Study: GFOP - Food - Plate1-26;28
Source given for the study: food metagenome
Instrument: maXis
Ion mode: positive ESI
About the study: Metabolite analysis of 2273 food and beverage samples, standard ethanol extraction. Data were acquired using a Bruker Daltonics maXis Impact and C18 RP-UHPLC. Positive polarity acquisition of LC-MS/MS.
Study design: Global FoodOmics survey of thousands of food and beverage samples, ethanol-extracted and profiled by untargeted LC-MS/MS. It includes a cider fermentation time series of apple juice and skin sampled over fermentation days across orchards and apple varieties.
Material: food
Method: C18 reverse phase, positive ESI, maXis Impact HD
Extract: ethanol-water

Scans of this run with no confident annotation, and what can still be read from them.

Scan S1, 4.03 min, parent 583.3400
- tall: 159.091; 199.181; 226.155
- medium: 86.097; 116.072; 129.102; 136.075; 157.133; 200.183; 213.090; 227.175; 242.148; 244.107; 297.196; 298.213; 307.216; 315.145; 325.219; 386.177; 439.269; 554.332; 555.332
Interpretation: Low-mass fragments fit 159.091 C10H11N2+, 157.133 C8H17N2O+, 136.075 C8H10NO+, 129.102 C6H13N2O+. No formula scored well. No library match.

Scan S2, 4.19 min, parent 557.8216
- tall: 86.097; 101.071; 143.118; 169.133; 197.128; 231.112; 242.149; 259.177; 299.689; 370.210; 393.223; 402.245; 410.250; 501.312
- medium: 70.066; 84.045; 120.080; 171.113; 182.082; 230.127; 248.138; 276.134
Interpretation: Low-mass fragments fit 171.113 C8H15N2O2+, 143.118 C7H15N2O+, 120.080 C8H10N+, 101.071 C4H9N2O+, 86.097 C5H12N+. No formula scored well. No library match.

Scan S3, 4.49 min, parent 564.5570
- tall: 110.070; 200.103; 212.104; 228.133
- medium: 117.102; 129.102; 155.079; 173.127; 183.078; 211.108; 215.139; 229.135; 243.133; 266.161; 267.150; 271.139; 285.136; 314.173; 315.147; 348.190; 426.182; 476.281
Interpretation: Low-mass fragments fit 129.102 C6H13N2O+, 117.102 C5H13N2O+. No formula scored well. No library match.

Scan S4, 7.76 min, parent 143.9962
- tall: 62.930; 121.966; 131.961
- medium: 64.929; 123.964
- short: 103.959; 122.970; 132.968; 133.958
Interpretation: Likely inorganic or metal-containing ion.

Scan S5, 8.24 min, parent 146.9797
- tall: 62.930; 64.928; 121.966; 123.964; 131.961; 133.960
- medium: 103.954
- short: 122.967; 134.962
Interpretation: Likely inorganic or metal-containing ion.
